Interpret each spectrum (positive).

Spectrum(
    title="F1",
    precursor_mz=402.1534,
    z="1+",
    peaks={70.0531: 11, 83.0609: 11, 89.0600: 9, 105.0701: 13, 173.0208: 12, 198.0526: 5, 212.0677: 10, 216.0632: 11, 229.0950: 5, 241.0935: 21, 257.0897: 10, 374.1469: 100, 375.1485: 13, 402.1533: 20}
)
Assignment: By mass alone: 105.0701 C8H9+, 89.0600 C4H9O2+, 83.0609 C4H7N2+. No confident formula. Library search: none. tR 9.2 min.

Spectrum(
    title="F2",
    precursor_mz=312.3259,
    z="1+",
    peaks={57.0707: (7, "C4H9+"), 60.0452: (17, "C2H6NO+"), 67.0549: (1, "C5H7+"), 71.0862: (4, "C5H11+"), 81.0702: (3, "C6H9+"), 85.1018: (1, "C6H13+"), 92.0239: 2, 95.0859: (2, "C7H11+"), 118.0866: 1, 209.1166: 3, 210.1204: 1, 237.1128: 2, 238.1153: 1, 312.3258: (100, "C20H42NO+ precursor")}
)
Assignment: Tentatively N-octadecylacetamide, CCCCCCCCCCCCCCCCCCNC(C)=O or a related isomer (C20H41NO, [M+H]+). Estimated probability 0.63. tR 8.9 min.
Chance of each structure for C20H41NO [M+H]+: N-octadecylacetamide, CCCCCCCCCCCCCCCCCCNC(C)=O: 0.63; none of these: 0.37

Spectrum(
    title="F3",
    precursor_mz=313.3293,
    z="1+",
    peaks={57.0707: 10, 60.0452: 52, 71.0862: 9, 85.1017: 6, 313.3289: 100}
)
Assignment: Ion formula probably C20H42NO+. What was isolated is the M+1 isotope of that ion. Estimated probability 0.77. tR 9.1 min.

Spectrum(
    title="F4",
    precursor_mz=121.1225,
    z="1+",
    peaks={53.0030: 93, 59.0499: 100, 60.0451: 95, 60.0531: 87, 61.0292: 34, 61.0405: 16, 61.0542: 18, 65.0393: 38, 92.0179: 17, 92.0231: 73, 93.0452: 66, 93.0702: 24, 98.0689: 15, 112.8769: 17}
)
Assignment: No confident formula. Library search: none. tR 9.0 min.

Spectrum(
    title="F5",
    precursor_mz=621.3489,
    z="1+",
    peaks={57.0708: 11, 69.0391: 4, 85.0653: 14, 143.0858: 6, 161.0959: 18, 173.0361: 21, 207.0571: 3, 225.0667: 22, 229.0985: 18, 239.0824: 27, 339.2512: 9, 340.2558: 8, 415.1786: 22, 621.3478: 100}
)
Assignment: By mass alone: 143.0858 C11H11+, 85.0653 C5H9O+. No confident formula. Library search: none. tR 9.0 min.

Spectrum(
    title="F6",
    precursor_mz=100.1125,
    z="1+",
    peaks={55.0551: (22, "C4H7+ loss of C2H7N"), 59.0499: 100, 83.0861: (91, "C6H11+ loss of NH3"), 100.1125: (26, "C6H14N+ precursor")}
)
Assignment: Composition C6H14N+; not identified further. Estimated probability 0.97. tR 9.0 min.

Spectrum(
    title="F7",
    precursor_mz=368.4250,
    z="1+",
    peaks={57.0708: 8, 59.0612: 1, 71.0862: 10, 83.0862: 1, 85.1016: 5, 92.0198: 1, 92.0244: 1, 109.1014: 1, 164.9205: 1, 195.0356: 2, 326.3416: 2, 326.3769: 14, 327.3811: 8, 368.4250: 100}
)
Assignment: Composition C25H54N+; not identified further. tR 8.9 min.

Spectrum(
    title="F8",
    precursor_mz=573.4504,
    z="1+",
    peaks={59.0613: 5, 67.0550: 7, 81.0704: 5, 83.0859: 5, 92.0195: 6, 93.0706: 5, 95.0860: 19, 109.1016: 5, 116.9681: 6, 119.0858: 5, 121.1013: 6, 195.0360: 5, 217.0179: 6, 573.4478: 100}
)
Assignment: By mass alone: 121.1013 C9H13+, 119.0858 C9H11+, 109.1016 C8H13+, 95.0860 C7H11+, 93.0706 C7H9+, 83.0859 C6H11+, 81.0704 C6H9+, 67.0550 C5H7+. No confident formula. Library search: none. tR 8.9 min.

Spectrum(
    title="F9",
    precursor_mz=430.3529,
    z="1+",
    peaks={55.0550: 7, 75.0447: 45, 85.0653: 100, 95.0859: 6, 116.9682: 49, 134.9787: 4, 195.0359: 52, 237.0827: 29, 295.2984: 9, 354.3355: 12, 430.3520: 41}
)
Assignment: By mass alone: 95.0859 C7H11+, 85.0653 C5H9O+, 75.0447 C3H7O2+. No confident formula. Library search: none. tR 9.1 min.

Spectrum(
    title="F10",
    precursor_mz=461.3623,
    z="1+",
    peaks={57.0707: (60, "C4H9+"), 59.0611: 4, 71.0862: (76, "C5H11+"), 85.1017: (100, "C6H13+"), 92.0234: 6, 99.1173: (10, "C7H15+"), 116.9682: 35, 149.0231: (73, "C8H5O3+"), 167.0704: (4, "C9H11O3+"), 195.0360: 80, 461.3614: (18, "C29H49O4+ precursor")}
)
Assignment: Tentatively CC(C)CCCCCCCCOC(=O)c1ccccc1C(=O)OCCCCCCCC(C)C or a related isomer (C29H48O4, [M+H]+). Class: Benzene and substituted derivatives. Estimated probability 0.51. tR 8.9 min.
Chance of each structure for C29H48O4 [M+H]+: CC(C)CCCCCCCCOC(=O)c1ccccc1C(=O)OCCCCCCCC(C)C: 0.15; 1-O-decyl 2-O-undecyl benzene-1,2-dicarboxylate, CCCCCCCCCCCOC(=O)c1ccccc1C(=O)OCCCCCCCCCC: 0.08; CC(C)CCCCCCCCCCOC(=O)c1ccccc1C(=O)OCCCCCC(C)C: 0.05; 1-O-decyl 2-O-(9-methyldecyl) benzene-1,2-dicarboxylate, CCCCCCCCCCOC(=O)c1ccccc1C(=O)OCCCCCCCCC(C)C: 0.04; 2-O-(8-methylnonyl) 1-O-undecyl benzene-1,2-dicarboxylate, CCCCCCCCCCCOC(=O)c1ccccc1C(=O)OCCCCCCCC(C)C: 0.03; none of these: 0.65

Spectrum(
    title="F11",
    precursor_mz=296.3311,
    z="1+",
    peaks={55.0549: (4, "C4H7+"), 57.0706: (7, "C4H9+"), 67.0550: (6, "C5H7+"), 69.0705: (12, "C5H9+"), 81.0703: (9, "C6H9+"), 83.0860: (11, "C6H11+"), 85.0653: 10, 92.0188: 6, 92.0248: 6, 95.0860: (4, "C7H11+"), 97.1014: (7, "C7H13+"), 123.0243: 4, 279.2308: 3, 296.3307: (100, "C20H42N+ precursor")}
)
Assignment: Composition C20H42N+; not identified further. A better scan would help confirm this. Estimated probability 0.95. tR 9.1 min.

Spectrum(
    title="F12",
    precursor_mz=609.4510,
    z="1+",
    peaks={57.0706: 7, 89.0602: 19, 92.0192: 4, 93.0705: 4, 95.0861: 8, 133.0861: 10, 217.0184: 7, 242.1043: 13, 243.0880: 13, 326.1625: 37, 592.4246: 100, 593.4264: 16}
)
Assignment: By mass alone: 133.0861 C6H13O3+, 95.0861 C7H11+, 89.0602 C4H9O2+. Often a marker: 89.0602 (polyethylene glycol unit); isomers are possible. No confident formula. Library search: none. tR 9.1 min.

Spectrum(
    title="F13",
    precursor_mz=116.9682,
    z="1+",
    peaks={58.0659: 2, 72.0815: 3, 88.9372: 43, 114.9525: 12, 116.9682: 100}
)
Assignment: Likely inorganic or metal-containing ion. Estimated probability 0.80. tR 9.1 min.

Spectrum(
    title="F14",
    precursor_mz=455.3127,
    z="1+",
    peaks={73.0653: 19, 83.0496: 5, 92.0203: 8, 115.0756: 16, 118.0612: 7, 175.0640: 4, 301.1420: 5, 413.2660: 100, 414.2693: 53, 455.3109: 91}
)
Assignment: Mass differences fit C3H6 to 413.2660. By mass alone: 115.0756 C6H11O2+, 83.0496 C5H7O+, 73.0653 C4H9O+. No confident formula. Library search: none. tR 9.3 min.

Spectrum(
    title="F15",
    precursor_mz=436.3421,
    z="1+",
    peaks={57.0706: (11, "C4H9+"), 71.0862: (23, "C5H11+"), 98.9841: 4, 149.0232: (100, "C8H5O3+"), 167.0334: (16, "C8H7O4+"), 376.2595: 5}
)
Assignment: Likely formula C26H42O4 ([M+NH4]+, ion C26H46NO4+). Class: Benzene and substituted derivatives. Estimated probability 0.89. tR 8.9 min.
Chance of each structure for C26H42O4 [M+NH4]+: Dinonyl phthalate, CCCCCCCCCOC(=O)c1ccccc1C(=O)OCCCCCCCCC: 0.11; Octyl decyl phthalate, CCCCCCCCCCOC(=O)c1ccccc1C(=O)OCCCCCCCC: 0.05; 1-O-heptyl 2-O-undecyl benzene-1,2-dicarboxylate, CCCCCCCCCCCOC(=O)c1ccccc1C(=O)OCCCCCCC: 0.04; bis(2-ethylheptyl) benzene-1,2-dicarboxylate, CCCCCC(CC)COC(=O)c1ccccc1C(=O)OCC(CC)CCCCC: 0.03; none of these: 0.77

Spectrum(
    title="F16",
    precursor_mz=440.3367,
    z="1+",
    peaks={57.0706: (60, "C4H9+"), 69.0706: (19, "C5H9+"), 71.0862: (64, "C5H11+"), 76.0399: (39, "C2H6NO2+"), 81.0706: (29, "C6H9+"), 83.0861: (23, "C6H11+"), 85.0290: (100, "C4H5O2+"), 85.1016: (41, "C6H13+"), 95.0860: (44, "C7H11+"), 97.1016: (19, "C7H13+"), 109.1015: (28, "C8H13+"), 160.0601: (35, "C6H10NO4+"), 281.2842: (43, "C19H37O+"), 440.3372: (79, "C25H46NO5+ precursor")}
)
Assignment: Ion formula probably C25H46NO5+. Estimated probability 0.59. tR 8.9 min.

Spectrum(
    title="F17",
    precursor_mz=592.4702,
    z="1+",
    peaks={60.0816: (7, "C3H10N+"), 86.0970: (18, "C5H12N+"), 104.1073: (100, "C5H14NO+"), 120.0808: (50, "C8H10N+"), 124.9999: (11, "C2H6O4P+"), 180.1017: (25, "C10H14NO2+"), 184.0732: (21, "C5H15NO4P+"), 592.4714: (31, "C32H67NO6P+ precursor")}
)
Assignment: Probably LPC O-24:1, C32H66NO6P, as [M+H]+. Estimated probability 0.90. tR 9.2 min.

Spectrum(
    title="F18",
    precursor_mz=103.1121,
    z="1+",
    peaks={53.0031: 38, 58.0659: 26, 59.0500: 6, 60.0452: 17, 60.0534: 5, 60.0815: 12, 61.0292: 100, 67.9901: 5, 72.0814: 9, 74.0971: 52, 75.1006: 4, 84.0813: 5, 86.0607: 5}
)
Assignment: By mass alone: 74.0971 C4H12N+, 72.0814 C4H10N+, 60.0815 C3H10N+. No confident formula. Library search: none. tR 9.0 min.

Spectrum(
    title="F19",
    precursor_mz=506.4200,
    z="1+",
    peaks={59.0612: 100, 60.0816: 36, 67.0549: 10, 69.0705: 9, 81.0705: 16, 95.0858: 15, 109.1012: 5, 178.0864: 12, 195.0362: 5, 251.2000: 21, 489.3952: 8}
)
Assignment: By mass alone: 95.0858 C7H11+, 81.0705 C6H9+, 69.0705 C5H9+, 67.0549 C5H7+. No confident formula. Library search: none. tR 8.9 min.

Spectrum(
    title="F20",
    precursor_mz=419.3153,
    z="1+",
    peaks={57.0707: (26, "C4H9+"), 71.0862: (82, "C5H11+"), 83.0219: 10, 85.1017: (45, "C6H13+"), 95.0859: (4, "C7H11+"), 127.1480: (5, "C9H19+"), 149.0232: (100, "C8H5O3+"), 351.1538: 4, 379.3270: 4}
)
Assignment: Likely formula C26H42O4 ([M+H]+, ion C26H43O4+). Class: Benzene and substituted derivatives. Estimated probability 0.97. tR 8.9 min.
Chance of each structure for C26H42O4 [M+H]+: Diisononyl phthalate, CC(C)CCCCCCOC(=O)c1ccccc1C(=O)OCCCCCCC(C)C: 0.30; Bis(3,5,5-trimethylhexyl) phthalate, CC(CCOC(=O)c1ccccc1C(=O)OCCC(C)CC(C)(C)C)CC(C)(C)C: 0.05; bis(2,4-dimethylheptyl) benzene-1,2-dicarboxylate, CCCC(C)CC(C)COC(=O)c1ccccc1C(=O)OCC(C)CC(C)CCC: 0.03; none of these: 0.62

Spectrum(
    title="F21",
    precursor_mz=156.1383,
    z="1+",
    peaks={58.0659: (100, "C3H8N+ loss of C6H10O"), 92.0225: 4, 96.0811: (8, "C6H10N+ loss of C3H8O"), 97.0763: 9, 98.0968: (87, "C6H12N+ loss of C3H6O"), 114.9527: 13, 156.1381: (54, "C9H18NO+ precursor")}
)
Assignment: Tentatively Triacetonamine, CC1(C)CC(=O)CC(C)(C)N1 (C9H17NO, [M+H]+). Estimated probability 0.66. tR 9.1 min.
Chance of each structure for C9H17NO [M+H]+: Triacetonamine, CC1(C)CC(=O)CC(C)(C)N1: 0.66; none of these: 0.34

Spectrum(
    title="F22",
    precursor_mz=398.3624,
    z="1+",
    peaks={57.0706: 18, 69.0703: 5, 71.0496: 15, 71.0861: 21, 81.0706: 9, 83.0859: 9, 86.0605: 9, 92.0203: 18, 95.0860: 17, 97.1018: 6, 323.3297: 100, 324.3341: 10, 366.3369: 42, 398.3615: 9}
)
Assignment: Likely formula C24H47NO3 ([M+H]+, ion C24H48NO3+). tR 9.1 min.

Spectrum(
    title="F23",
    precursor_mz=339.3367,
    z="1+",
    peaks={55.0551: (5, "C4H7+"), 57.0707: (6, "C4H9+"), 69.0706: (12, "C5H9+"), 71.0862: (6, "C5H11+"), 83.0861: (12, "C6H11+"), 97.1016: (8, "C7H13+"), 296.3310: (100, "C20H42N+ loss of HNCO"), 297.3342: 11, 339.3410: (23, "C21H43N2O+ precursor")}
)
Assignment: Tentatively [(Z)-icos-11-enyl]urea, CCCCCCCCC=CCCCCCCCCCCNC(N)=O or a related isomer (C21H42N2O, [M+H]+). Class: Carboximidic acids and derivatives. Estimated probability 0.52. tR 9.2 min.
Chance of each structure for C21H42N2O [M+H]+: [(Z)-icos-11-enyl]urea, CCCCCCCCC=CCCCCCCCCCCNC(N)=O: 0.52; none of these: 0.48

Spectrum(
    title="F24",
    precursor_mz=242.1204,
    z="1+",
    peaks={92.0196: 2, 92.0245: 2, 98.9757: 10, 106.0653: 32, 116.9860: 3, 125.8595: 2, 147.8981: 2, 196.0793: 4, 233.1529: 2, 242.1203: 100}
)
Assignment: Mass differences fit C2H6O to 196.0793. By mass alone: 106.0653 C7H8N+. No confident formula. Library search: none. tR 9.2 min.

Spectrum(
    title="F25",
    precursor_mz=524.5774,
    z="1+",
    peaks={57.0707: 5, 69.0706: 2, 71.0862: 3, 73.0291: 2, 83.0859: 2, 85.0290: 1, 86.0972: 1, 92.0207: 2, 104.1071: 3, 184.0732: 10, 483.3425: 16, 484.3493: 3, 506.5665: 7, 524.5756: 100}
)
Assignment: By mass alone: 104.1071 C5H14NO+, 86.0972 C5H12N+, 85.0290 C4H5O2+, 83.0859 C6H11+, 73.0291 C3H5O2+, 71.0862 C5H11+, 69.0706 C5H9+. Often a marker: 104.1071 (choline); isomers are possible. No confident formula. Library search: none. tR 9.2 min.

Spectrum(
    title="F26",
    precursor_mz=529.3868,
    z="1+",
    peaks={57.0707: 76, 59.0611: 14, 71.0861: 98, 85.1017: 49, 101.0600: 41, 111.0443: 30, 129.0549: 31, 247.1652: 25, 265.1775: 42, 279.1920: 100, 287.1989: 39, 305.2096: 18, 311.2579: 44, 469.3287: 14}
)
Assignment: By mass alone: 129.0549 C6H9O3+, 111.0443 C6H7O2+, 101.0600 C5H9O2+, 85.1017 C6H13+, 71.0861 C5H11+, 59.0611 C2H7N2+. No confident formula. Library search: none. tR 8.9 min.

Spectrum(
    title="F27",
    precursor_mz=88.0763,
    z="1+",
    peaks={70.0658: (30, "C4H8N+ loss of H2O"), 72.0450: (13, "C3H6NO+ loss of CH4"), 72.0815: 2, 72.9987: 2, 88.0762: (100, "C4H10NO+ precursor")}
)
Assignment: Likely formula C4H9NO ([M+H]+, ion C4H10NO+). Estimated probability 0.83. tR 8.9 min.

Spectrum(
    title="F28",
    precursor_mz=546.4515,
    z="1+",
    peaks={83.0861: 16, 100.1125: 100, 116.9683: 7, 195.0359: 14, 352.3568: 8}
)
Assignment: By mass alone: 100.1125 C6H14N+, 83.0861 C6H11+. No confident formula. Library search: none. tR 9.2 min.

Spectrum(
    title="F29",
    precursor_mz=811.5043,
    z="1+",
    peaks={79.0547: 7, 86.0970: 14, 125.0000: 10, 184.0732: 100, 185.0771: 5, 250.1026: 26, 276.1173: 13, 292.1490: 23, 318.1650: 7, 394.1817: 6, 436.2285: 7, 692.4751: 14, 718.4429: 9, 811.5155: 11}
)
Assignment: By mass alone: 86.0970 C5H12N+, 79.0547 C6H7+. No confident formula. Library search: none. tR 9.0 min.

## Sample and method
Organism: Homo sapiens
Mass spectrometer: Q-Exactive MS
Study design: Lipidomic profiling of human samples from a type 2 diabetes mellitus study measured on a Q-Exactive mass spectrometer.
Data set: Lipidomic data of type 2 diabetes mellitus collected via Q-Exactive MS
